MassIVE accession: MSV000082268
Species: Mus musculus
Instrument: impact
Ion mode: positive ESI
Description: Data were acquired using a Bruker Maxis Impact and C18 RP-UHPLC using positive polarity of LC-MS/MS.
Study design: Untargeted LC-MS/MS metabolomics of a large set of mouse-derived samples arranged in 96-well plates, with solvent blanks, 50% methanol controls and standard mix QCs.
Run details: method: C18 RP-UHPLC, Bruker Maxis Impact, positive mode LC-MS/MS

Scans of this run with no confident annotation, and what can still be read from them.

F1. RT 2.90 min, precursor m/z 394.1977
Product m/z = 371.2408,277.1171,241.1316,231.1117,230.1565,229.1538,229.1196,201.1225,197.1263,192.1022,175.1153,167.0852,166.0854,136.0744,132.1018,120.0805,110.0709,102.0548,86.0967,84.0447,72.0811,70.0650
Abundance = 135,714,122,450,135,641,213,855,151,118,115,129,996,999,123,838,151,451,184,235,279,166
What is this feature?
Main product ions: 277.1171 C14H17N2O4+, 201.1225 C9H17N2O3+, 166.0854 C9H12NO2+, 136.0744 C8H10NO+. [M+H]+ of C19H27N3O6; probably Glu-Val-Phe, CC(C)C(NC(=O)C(N)CCC(=O)O)C(=O)NC(Cc1ccccc1)C(=O)O or a near isomer. (p = 0.88).
Structure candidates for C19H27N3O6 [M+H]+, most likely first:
- Glu-Val-Phe, CC(C)C(NC(=O)C(N)CCC(=O)O)C(=O)NC(Cc1ccccc1)C(=O)O, p=0.06
- Glu-Phe-Val, CC(C)C(NC(=O)C(Cc1ccccc1)NC(=O)C(N)CCC(=O)O)C(=O)O, p=0.04
- something else, p=0.90

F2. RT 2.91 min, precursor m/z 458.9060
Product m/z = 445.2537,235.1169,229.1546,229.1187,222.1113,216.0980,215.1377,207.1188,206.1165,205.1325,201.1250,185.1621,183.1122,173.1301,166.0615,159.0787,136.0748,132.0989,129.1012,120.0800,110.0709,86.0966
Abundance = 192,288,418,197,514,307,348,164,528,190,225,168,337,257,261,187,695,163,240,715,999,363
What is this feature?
By mass alone: 110.0709 C5H8N3+, 86.0966 C5H12N+.

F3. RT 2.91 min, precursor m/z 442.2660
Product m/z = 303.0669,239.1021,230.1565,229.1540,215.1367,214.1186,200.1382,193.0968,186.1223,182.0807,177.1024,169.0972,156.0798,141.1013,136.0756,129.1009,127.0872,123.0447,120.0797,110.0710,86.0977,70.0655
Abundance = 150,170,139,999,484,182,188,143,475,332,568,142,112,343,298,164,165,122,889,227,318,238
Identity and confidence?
Likely formula C20H35N5O6 ([M+H]+, ion C20H36N5O6+). A better scan would help confirm this. (p = 0.86).
Structure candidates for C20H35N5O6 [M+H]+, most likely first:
- CCC(C)C(NC(=O)C1CCCN1C(=O)C(NC(=O)C(N)CC(N)=O)C(C)C)C(=O)O (in silico), p=0.09
- CC(C)CC(NC(=O)C1CCCN1C(=O)C(NC(=O)C(N)CC(N)=O)C(C)C)C(=O)O (in silico), p=0.06
- something else, p=0.85

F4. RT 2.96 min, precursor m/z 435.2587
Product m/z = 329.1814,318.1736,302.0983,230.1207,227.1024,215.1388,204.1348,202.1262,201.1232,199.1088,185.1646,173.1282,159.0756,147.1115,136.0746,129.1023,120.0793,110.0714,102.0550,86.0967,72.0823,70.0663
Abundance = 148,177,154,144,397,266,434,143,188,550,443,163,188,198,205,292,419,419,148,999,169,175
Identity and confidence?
By mass alone: 159.0756 C6H11N2O3+, 129.1023 C6H13N2O+, 102.0550 C4H8NO2+, 86.0967 C5H12N+.

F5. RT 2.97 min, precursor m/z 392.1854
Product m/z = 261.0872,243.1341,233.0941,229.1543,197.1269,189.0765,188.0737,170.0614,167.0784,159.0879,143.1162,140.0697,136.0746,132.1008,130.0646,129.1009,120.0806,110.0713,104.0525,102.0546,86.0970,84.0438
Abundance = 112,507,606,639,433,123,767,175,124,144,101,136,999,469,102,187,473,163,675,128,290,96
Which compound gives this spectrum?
Peaks explained: 188.0737 C8H14NO2S+, 136.0746 C8H10NO+. Likely formula C16H29N3O6S ([M+H]+, ion C16H30N3O6S+). (p = 0.89)

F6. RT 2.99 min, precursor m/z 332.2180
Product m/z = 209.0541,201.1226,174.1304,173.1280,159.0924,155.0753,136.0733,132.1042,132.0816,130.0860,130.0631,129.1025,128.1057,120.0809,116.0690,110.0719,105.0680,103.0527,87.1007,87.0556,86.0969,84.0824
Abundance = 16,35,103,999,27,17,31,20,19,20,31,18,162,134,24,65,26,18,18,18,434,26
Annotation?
Tentative composition C15H30N3O5+. A better scan would help confirm this. (p = 0.80).
Structure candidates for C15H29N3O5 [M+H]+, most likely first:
- Ser-Ile-Ile, CCC(C)C(NC(=O)C(NC(=O)C(N)CO)C(C)CC)C(=O)O, p=0.24
- Ser-Ile-Leu, CCC(C)C(NC(=O)C(N)CO)C(=O)NC(CC(C)C)C(=O)O, p=0.07
- Ser-Leu-Leu, CC(C)CC(NC(=O)C(CC(C)C)NC(=O)C(N)CO)C(=O)O, p=0.07
- Thr-Val-Leu, CC(C)CC(NC(=O)C(NC(=O)C(N)C(C)O)C(C)C)C(=O)O, p=0.06
- Ser-Leu-Ile, CCC(C)C(NC(=O)C(CC(C)C)NC(=O)C(N)CO)C(=O)O, p=0.05
- something else, p=0.51

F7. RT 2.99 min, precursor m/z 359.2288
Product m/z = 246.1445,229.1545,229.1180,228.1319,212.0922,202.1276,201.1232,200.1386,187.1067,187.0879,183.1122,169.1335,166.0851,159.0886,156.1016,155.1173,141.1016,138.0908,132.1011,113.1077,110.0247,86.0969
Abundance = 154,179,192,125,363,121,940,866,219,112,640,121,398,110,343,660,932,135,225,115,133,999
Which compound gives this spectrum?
Fragments: 201.1232 C9H17N2O3+, 200.1386 C9H18N3O2+, 183.1122 C9H15N2O2+, 155.1173 C8H15N2O+, 141.1016 C7H13N2O+, 86.0969 C5H12N+. [M+H]+ of C16H30N4O5; a weak lead is Asn-Ile-Leu, CCC(C)C(NC(=O)C(N)CC(N)=O)C(=O)NC(CC(C)C)C(=O)O or something close to it. Likely class: Polypeptides. (p = 0.52)

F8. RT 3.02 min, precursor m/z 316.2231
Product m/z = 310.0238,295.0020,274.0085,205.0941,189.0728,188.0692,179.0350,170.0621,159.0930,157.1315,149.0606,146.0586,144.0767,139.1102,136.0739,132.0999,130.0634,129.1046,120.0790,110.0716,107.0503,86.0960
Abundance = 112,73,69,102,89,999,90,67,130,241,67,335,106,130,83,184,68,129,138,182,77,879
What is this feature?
Ion formula C15H30N3O4+; adduct and structure open. A better scan would help confirm this.

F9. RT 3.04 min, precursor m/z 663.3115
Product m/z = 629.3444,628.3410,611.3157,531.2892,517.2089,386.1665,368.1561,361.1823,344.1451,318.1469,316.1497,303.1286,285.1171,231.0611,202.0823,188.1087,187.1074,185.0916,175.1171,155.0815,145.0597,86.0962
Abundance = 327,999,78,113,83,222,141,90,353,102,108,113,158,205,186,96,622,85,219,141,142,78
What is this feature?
By mass alone: 145.0597 C5H9N2O3+, 86.0962 C5H12N+.

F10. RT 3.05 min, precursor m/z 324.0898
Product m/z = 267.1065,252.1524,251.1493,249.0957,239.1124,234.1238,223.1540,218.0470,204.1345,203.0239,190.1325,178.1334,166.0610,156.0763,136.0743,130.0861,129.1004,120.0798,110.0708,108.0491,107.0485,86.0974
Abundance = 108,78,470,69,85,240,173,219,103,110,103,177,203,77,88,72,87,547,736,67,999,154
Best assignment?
Tentative composition C15H18NO5S+. A better scan would help confirm this. (p = 0.76)

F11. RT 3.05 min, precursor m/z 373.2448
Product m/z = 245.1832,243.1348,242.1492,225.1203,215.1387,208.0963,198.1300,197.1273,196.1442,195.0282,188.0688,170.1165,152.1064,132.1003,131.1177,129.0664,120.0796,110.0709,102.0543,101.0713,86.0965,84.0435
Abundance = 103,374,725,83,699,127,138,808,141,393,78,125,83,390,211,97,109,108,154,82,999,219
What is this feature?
Fragments: 242.1492 C11H20N3O3+, 197.1273 C10H17N2O2+, 86.0965 C5H12N+. Likely formula C17H32N4O5 ([M+H]+, ion C17H33N4O5+). (p = 0.86)

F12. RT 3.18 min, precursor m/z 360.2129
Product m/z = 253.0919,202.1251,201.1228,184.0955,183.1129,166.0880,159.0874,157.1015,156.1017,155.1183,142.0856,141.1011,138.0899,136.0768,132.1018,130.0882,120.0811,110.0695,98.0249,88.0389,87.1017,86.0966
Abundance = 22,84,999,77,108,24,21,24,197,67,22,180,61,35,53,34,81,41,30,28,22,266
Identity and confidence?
Assigned ions: 201.1228 C9H17N2O3+, 86.0966 C5H12N+. [M+H]+ of C16H29N3O6; a weak lead is Asp-Leu-Ile, CCC(C)C(NC(=O)C(CC(C)C)NC(=O)C(N)CC(=O)O)C(=O)O or something close to it. Likely class: Polypeptides. (p = 0.51).
Structure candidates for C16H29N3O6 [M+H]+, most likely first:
- Asp-Ile-Ile, CCC(C)C(NC(=O)C(NC(=O)C(N)CC(=O)O)C(C)CC)C(=O)O, p=0.11
- Asp-Leu-Ile, CCC(C)C(NC(=O)C(CC(C)C)NC(=O)C(N)CC(=O)O)C(=O)O, p=0.08
- Asp-Leu-Leu, CC(C)CC(NC(=O)C(CC(C)C)NC(=O)C(N)CC(=O)O)C(=O)O, p=0.07
- Asp-Ile-Leu, CCC(C)C(NC(=O)C(N)CC(=O)O)C(=O)NC(CC(C)C)C(=O)O, p=0.07
- something else, p=0.67

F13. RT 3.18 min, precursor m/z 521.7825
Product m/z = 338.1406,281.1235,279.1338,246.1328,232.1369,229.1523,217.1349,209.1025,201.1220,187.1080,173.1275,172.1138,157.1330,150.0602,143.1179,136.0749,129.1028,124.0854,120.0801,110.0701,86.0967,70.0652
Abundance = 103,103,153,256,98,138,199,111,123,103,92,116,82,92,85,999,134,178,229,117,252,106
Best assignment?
By mass alone: 157.1330 C8H17N2O+, 143.1179 C7H15N2O+, 110.0701 C5H8N3+, 86.0967 C5H12N+, 70.0652 C4H8N+.

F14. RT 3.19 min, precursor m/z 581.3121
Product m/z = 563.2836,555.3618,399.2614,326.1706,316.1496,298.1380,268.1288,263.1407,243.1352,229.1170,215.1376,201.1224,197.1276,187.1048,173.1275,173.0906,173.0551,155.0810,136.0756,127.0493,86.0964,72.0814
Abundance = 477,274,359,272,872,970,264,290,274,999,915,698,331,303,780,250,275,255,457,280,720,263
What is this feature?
By mass alone: 173.0551 C6H9N2O4+, 155.0810 C7H11N2O2+, 136.0756 C8H10NO+, 127.0493 C5H7N2O2+, 86.0964 C5H12N+.

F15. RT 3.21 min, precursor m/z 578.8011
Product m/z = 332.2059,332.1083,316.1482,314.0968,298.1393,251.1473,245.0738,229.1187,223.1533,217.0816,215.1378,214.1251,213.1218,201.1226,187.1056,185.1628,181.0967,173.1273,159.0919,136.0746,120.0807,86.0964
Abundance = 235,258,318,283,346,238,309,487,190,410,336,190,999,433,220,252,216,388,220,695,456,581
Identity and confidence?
By mass alone: 86.0964 C5H12N+.

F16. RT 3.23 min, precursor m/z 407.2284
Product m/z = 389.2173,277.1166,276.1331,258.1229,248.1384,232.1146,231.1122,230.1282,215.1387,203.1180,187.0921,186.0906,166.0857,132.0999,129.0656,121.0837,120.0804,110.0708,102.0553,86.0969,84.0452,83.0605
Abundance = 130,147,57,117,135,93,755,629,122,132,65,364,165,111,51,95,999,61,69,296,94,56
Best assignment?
Likely formula C20H30N4O5 ([M+H]+, ion C20H31N4O5+). Likely class: Polypeptides. (p = 0.98).
Structure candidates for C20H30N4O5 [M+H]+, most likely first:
- Gln-Phe-Leu, CC(C)CC(NC(=O)C(Cc1ccccc1)NC(=O)C(N)CCC(N)=O)C(=O)O, p=0.10
- Gln-Phe-Ile, CCC(C)C(NC(=O)C(Cc1ccccc1)NC(=O)C(N)CCC(N)=O)C(=O)O, p=0.06
- something else, p=0.84

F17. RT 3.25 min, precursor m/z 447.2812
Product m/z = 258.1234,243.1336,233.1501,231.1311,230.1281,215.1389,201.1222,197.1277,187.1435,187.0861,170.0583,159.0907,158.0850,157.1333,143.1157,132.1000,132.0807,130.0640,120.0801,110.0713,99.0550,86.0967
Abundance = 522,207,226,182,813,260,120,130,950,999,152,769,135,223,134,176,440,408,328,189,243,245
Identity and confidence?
Likely formula C20H38N4O7 ([M+H]+, ion C20H39N4O7+). A better scan would help confirm this. (p = 0.90)

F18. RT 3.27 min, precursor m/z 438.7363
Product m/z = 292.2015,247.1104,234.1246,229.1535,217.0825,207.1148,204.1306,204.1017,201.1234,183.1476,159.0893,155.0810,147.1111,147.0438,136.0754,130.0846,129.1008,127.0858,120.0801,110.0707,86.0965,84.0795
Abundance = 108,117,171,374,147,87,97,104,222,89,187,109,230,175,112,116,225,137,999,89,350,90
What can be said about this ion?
By mass alone: 155.0810 C7H11N2O2+, 136.0754 C8H10NO+, 110.0707 C5H8N3+, 86.0965 C5H12N+.

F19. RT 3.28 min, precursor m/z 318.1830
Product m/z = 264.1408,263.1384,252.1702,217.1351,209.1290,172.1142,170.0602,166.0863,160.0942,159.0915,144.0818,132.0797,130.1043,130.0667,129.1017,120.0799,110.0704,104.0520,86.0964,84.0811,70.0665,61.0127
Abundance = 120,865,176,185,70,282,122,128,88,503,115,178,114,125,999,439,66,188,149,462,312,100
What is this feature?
By mass alone: 159.0915 C10H11N2+, 132.0797 C9H10N+, 129.1017 C6H13N2O+, 86.0964 C5H12N+, 84.0811 C5H10N+.

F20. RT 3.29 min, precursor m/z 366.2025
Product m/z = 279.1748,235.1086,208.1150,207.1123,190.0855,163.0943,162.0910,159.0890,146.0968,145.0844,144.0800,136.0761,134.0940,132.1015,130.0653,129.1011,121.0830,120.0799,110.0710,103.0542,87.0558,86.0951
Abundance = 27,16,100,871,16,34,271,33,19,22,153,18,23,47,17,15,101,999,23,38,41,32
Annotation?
Likely formula C18H27N3O5 ([M+H]+, ion C18H28N3O5+). Likely class: Polypeptides. (p = 1.00).
Structure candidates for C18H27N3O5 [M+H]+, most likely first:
- Ser-Phe-Leu, CC(C)CC(NC(=O)C(Cc1ccccc1)NC(=O)C(N)CO)C(=O)O, p=0.23
- Ser-Phe-Ile, CCC(C)C(NC(=O)C(Cc1ccccc1)NC(=O)C(N)CO)C(=O)O, p=0.15
- something else, p=0.62

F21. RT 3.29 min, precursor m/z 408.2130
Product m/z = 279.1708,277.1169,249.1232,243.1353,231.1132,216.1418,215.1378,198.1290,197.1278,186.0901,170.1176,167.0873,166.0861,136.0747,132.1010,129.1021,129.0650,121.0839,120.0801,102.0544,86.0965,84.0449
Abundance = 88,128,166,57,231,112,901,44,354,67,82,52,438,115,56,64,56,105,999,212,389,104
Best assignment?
Peaks explained: 215.1378 C10H19N2O3+, 166.0861 C9H12NO2+, 86.0965 C5H12N+. [M+H]+ of C20H29N3O6; a weak lead is Glu-Leu-Phe, CC(C)CC(NC(=O)C(N)CCC(=O)O)C(=O)NC(Cc1ccccc1)C(=O)O or something close to it. Likely class: Polypeptides. (p = 0.59).
Structure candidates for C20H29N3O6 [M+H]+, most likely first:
- Glu-Leu-Phe, CC(C)CC(NC(=O)C(N)CCC(=O)O)C(=O)NC(Cc1ccccc1)C(=O)O, p=0.59
- Glu-Ile-Phe, CCC(C)C(NC(=O)C(N)CCC(=O)O)C(=O)NC(Cc1ccccc1)C(=O)O, p=0.09
- something else, p=0.32

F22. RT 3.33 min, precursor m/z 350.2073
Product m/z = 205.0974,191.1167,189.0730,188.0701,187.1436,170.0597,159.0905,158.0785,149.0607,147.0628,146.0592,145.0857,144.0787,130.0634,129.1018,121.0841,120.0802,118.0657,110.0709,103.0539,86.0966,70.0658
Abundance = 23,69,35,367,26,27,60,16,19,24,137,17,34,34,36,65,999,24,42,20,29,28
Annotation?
Fragment formulas: 191.1167 C11H15N2O+, 188.0701 C11H10NO2+, 146.0592 C9H8NO+. [M+H]+ of C18H27N3O4; a weak lead is Ala-Phe-Leu, CC(C)CC(NC(=O)C(Cc1ccccc1)NC(=O)C(C)N)C(=O)O or something close to it. (p = 0.52).
Structure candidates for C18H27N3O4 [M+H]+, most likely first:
- Ala-Phe-Leu, CC(C)CC(NC(=O)C(Cc1ccccc1)NC(=O)C(C)N)C(=O)O, p=0.06
- Ala-Phe-Ile, CCC(C)C(NC(=O)C(Cc1ccccc1)NC(=O)C(C)N)C(=O)O, p=0.04
- something else, p=0.90
